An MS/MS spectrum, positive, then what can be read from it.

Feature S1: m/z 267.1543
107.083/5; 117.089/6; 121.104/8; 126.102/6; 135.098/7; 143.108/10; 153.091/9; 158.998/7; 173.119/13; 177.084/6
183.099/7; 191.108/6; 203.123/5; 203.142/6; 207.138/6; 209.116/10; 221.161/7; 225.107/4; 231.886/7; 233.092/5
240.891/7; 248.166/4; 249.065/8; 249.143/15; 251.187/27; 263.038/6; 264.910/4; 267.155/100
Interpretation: Precursor loses H2O to 249.143, C3H6 to 225.107. No formula scored well. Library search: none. tR 102 s.

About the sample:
MS platform: maXis
Study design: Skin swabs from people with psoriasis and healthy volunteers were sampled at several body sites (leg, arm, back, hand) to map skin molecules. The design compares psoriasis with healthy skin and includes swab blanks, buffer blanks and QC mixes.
Run type: blank
Project: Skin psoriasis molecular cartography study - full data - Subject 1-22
